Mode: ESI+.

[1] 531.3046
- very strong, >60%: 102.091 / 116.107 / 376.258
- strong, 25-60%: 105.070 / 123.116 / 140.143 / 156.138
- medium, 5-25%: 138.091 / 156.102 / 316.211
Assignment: Fragments with one fitting formula: 156.102 C8H14NO2+, 140.143 C9H18N+, 123.116 C9H15+, 105.070 C8H9+. Formula candidates: C29H43N2O7+ (score 0.33, explains 83%). Elutes at 8.7 min.

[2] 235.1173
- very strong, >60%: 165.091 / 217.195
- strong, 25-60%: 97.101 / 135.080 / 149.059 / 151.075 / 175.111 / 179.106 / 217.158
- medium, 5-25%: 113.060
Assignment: Fragments with one fitting formula: 97.101 C7H13+. Elutes at 11.5 min.

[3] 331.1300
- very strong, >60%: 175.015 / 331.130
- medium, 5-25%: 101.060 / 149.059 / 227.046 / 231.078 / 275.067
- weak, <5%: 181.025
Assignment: Best ion formula, uncertain: C15H24O6P+. Elutes at 10.1 min.
Annotated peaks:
  331.130 C15H24O6P+ (precursor)
  275.067 C11H16O6P+ (loss of C4H8)
  231.078 C10H16O4P+ (loss of C5H8O2)
  227.046 C10H12O4P+ (loss of C5H12O2)
  175.015 C6H8O4P+ (loss of C9H16O2)
  149.059 C9H9O2+ (loss of C6H15O4P)
  101.060 C5H9O2+
Chance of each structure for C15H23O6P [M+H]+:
  CCCCOP(=O)(OCC1(CO)COC1)Oc1ccccc1 (in silico) (0.15)
  not listed (0.85)

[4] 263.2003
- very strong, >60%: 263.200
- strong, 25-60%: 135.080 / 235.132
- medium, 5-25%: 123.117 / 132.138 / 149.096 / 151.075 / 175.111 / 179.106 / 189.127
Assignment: Best ion formula, uncertain: C17H27O2+. Elutes at 11.1 min.
Annotated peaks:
  263.200 C17H27O2+ (precursor)
  189.127 C13H17O+ (loss of C4H10O)
  179.106 C11H15O2+ (loss of C6H12)
  175.111 C12H15O+ (loss of C5H12O)
  151.075 C9H11O2+ (loss of C8H16)
  149.096 C10H13O+ (loss of C7H14O)
  135.080 C9H11O+ (loss of C8H16O)
  123.117 C9H15+ (loss of C8H12O2)

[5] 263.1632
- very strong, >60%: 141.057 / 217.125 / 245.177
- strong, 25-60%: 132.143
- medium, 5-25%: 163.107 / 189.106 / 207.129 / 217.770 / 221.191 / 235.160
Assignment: The ion is C16H23O3+. A better scan would help confirm this. Much of the strong signal is not assigned to this ion. Elutes at 9.0 min.

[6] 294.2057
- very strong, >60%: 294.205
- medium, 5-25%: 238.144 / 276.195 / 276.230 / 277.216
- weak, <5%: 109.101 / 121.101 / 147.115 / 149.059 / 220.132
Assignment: C17H28NO3+; most likely C17H27NO3 as [M+H]+. No structure assigned. Elutes at 10.1 min.
Annotated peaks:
  294.205 C17H28NO3+ (precursor)
  276.195 C17H26NO2+ (loss of H2O)
  238.144 C13H20NO3+ (loss of C4H8)
  220.132 C13H18NO2+ (loss of C4H10O)
  149.059 C9H9O2+ (loss of C8H19NO)
  121.101 C9H13+ (loss of C8H15NO3)
  109.101 C8H13+ (loss of C9H15NO3)

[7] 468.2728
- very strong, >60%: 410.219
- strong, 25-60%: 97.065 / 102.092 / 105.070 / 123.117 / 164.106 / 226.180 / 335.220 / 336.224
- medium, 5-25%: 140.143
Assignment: Fragments with one fitting formula: 140.143 C9H18N+, 123.117 C9H15+, 105.070 C8H9+, 102.092 C5H12NO+. Elutes at 8.8 min.

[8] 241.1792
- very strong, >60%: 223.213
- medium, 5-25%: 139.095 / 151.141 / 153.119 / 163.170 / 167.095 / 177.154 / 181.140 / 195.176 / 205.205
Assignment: The ion is C14H25O3+. A better scan would help confirm this. Much of the strong signal is not assigned to this ion. Elutes at 8.6 min.

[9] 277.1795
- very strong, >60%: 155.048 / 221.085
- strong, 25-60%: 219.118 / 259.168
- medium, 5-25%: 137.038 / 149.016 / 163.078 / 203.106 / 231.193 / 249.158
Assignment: The ion is C17H25O3+. A better scan would help confirm this. Much of the strong signal is not assigned to this ion. Elutes at 11.3 min.

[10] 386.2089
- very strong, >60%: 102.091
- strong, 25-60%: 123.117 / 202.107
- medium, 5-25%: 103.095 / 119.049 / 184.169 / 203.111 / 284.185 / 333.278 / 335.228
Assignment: Fragments with one fitting formula: 123.117 C9H15+. Elutes at 11.0 min.

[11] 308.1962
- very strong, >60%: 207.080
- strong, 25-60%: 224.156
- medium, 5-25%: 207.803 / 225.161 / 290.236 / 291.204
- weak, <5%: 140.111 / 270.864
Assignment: Best ion formula, uncertain: C16H26N3O3+. A better scan would help confirm this. Much of the strong signal is not assigned to this ion. Elutes at 9.7 min.

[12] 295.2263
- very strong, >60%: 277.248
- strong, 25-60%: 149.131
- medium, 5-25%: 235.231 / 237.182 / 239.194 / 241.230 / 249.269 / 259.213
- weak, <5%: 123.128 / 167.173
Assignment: Best ion formula, uncertain: C18H31O3+. Much of the strong signal is not assigned to this ion. Elutes at 9.6 min.

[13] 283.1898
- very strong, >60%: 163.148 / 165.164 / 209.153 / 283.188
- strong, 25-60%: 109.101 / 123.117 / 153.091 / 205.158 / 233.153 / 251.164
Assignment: C16H27O4+; most likely C16H26O4 as [M+H]+. No structure assigned. Elutes at 10.2 min.
Annotated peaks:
  283.188 C16H27O4+ (precursor)
  251.164 C15H23O3+ (loss of CH4O)
  233.153 C15H21O2+ (loss of CH6O2)
  209.153 C13H21O2+ (loss of C3H6O2)
  205.158 C14H21O+ (loss of C2H6O3)
  165.164 C12H21+ (loss of C4H6O4)
  163.148 C12H19+ (loss of C4H8O4)
  153.091 C9H13O2+ (loss of C7H14O2)
  123.117 C9H15+ (loss of C7H12O4)
  109.101 C8H13+ (loss of C8H14O4)

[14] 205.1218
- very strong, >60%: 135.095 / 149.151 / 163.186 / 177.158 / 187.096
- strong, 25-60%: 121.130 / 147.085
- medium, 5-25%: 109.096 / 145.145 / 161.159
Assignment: The ion is C13H17O2+. A better scan would help confirm this. Much of the strong signal is not assigned to this ion. Elutes at 9.2 min.

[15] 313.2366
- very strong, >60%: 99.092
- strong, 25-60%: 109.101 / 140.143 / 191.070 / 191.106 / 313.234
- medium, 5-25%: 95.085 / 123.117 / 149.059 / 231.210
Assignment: Best ion formula, uncertain: C18H33O4+. A better scan would help confirm this. Elutes at 8.7 min.

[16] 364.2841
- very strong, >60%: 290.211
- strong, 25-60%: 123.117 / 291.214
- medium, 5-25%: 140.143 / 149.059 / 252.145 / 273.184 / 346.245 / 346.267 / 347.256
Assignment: Best ion formula, uncertain: C22H38NO3+. A better scan would help confirm this. Elutes at 11.4 min.
Annotated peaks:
  347.256 C22H35O3+ (loss of NH3)
  290.211 C18H28NO2+ (loss of C4H10O)
  149.059 C9H9O2+
  140.143 C9H18N+
  123.117 C9H15+

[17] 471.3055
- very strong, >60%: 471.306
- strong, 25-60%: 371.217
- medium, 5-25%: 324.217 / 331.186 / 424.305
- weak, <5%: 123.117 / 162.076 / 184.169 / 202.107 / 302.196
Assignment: Best ion formula, uncertain: C24H43N2O7+. Elutes at 9.2 min.
Annotated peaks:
  471.306 C24H43N2O7+ (precursor)
  371.217 C18H31N2O6+ (loss of C6H12O)
  331.186 C15H27N2O6+ (loss of C9H16O)
  324.217 C18H30NO4+ (loss of C6H13NO3)
  302.196 C15H28NO5+ (loss of C9H15NO2)
  202.107 C9H16NO4+
  184.169 C11H22NO+
  162.076 C6H12NO4+
  123.117 C9H15+

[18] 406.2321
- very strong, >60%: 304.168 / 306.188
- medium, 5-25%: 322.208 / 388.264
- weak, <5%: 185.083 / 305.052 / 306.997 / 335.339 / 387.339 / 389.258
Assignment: The ion is C21H32N3O5+. A better scan would help confirm this. Much of the strong signal is not assigned to this ion. Elutes at 8.8 min.

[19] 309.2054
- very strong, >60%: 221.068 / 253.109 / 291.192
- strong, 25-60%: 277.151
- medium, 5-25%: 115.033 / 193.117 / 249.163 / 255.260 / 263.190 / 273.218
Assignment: Best ion formula, uncertain: C18H29O4+. Much of the strong signal is not assigned to this ion. Elutes at 9.6 min.

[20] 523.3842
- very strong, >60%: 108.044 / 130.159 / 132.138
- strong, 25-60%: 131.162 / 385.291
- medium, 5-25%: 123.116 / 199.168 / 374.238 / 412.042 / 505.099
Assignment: Fragments with one fitting formula: 132.138 C7H18NO+, 130.159 C8H20N+, 123.116 C9H15+. Elutes at 9.9 min.

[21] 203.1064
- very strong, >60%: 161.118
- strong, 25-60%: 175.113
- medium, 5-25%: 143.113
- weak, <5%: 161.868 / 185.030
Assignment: The ion is C13H15O2+. A better scan would help confirm this. Much of the strong signal is not assigned to this ion. Elutes at 11.4 min.

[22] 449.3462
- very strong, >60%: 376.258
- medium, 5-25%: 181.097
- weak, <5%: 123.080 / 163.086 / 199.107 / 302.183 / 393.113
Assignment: Formula candidates: C25H45N4O3+ (score 0.77, explains 81%). If right, neutral C25H44N4O3, [M+H]+. If C25H45N4O3+: main product ions: 376.258 C21H34N3O3+, 181.097 C9H13N2O2+. Elutes at 9.7 min.

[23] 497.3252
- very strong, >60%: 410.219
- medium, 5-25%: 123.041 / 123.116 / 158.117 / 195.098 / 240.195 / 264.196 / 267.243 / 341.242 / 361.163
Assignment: Fragments with one fitting formula: 123.116 C9H15+. Elutes at 8.7 min.

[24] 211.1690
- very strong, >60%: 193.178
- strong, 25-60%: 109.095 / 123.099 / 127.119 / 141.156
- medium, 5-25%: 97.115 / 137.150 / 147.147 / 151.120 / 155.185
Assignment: The ion is C13H23O2+. A better scan would help confirm this. Much of the strong signal is not assigned to this ion. Elutes at 10.9 min.

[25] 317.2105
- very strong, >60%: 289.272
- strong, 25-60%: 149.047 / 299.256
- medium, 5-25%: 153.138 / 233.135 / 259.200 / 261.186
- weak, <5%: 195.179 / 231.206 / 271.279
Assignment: The ion is C20H29O3+. A better scan would help confirm this. Much of the strong signal is not assigned to this ion. Elutes at 11.3 min.

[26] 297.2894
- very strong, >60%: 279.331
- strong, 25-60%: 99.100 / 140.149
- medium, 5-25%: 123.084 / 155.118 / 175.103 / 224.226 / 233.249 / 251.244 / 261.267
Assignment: The ion is C18H37N2O+. A better scan would help confirm this. Much of the strong signal is not assigned to this ion. Elutes at 10.2 min.

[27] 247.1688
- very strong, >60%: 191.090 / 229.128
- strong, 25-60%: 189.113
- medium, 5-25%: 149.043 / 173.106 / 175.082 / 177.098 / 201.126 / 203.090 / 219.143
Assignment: The ion is C16H23O2+. A better scan would help confirm this. Much of the strong signal is not assigned to this ion. Elutes at 10.0 min.

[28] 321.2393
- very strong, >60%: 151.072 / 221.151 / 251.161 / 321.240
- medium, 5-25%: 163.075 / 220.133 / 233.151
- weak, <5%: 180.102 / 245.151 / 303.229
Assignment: Best ion formula, uncertain: C18H34NaO3+. The call may need more than this one scan. Elutes at 10.1 min.
Annotated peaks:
  321.240 C18H34NaO3+ (precursor)
  303.229 C18H32NaO2+ (loss of H2O)
  251.161 C13H24NaO3+ (loss of C5H10)
  233.151 C13H22NaO2+ (loss of C5H12O)
  221.151 C12H22NaO2+ (loss of C6H12O)
  151.072 C7H12NaO2+ (loss of C11H22O)

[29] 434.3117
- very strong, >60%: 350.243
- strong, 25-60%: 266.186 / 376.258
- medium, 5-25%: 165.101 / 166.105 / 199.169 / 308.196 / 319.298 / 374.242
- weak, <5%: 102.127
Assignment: Not annotated. Elutes at 10.3 min.

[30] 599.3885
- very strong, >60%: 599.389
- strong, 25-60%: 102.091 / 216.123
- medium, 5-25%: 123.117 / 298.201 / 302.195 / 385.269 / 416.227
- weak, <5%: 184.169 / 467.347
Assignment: Fragments with one fitting formula: 123.117 C9H15+. Formula candidates: C31H55N2O9+ (score 0.13, explains 100%). Elutes at 8.8 min.

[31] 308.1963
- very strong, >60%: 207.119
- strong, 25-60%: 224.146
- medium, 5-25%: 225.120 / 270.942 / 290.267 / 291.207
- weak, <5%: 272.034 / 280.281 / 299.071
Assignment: Best ion formula, uncertain: C16H26N3O3+. A better scan would help confirm this. Much of the strong signal is not assigned to this ion. Elutes at 10.8 min.

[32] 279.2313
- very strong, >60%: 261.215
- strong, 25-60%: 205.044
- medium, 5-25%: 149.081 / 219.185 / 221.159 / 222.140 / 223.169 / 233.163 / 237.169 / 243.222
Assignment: Best ion formula, uncertain: C18H31O2+. Much of the strong signal is not assigned to this ion. Elutes at 10.2 min.

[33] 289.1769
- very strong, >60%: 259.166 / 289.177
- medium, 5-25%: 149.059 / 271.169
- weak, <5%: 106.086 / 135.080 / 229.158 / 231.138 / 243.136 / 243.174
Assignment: Best ion formula, uncertain: C18H25O3+. The call may need more than this one scan. Elutes at 9.4 min.

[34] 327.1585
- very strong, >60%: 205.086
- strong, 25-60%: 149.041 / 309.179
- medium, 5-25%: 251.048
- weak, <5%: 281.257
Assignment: Best ion formula, uncertain: C20H23O4+. Elutes at 9.2 min.
Annotated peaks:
  205.086 C12H13O3+ (loss of C8H10O)
Chance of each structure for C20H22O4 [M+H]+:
  bis(2,4-dimethylphenyl) butanedioate, Cc1ccc(OC(=O)CCC(=O)Oc2ccc(C)cc2C)c(C)c1 (0.12)
  Cc1cc(C)cc(OC(=O)c2oc3c(c2C)C(=O)CC(C)(C)C3)c1 (0.05)
  not listed (0.83)

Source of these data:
Species: Homo sapiens
Mass spectrometer: LTQ Orbitrap Velos
Preparation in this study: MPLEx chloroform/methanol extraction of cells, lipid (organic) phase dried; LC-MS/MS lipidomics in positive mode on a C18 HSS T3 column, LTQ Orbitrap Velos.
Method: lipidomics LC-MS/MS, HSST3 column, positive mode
Treatment: mock infection (control)
Time: 48 h
Material: primary lung fibroblasts
Data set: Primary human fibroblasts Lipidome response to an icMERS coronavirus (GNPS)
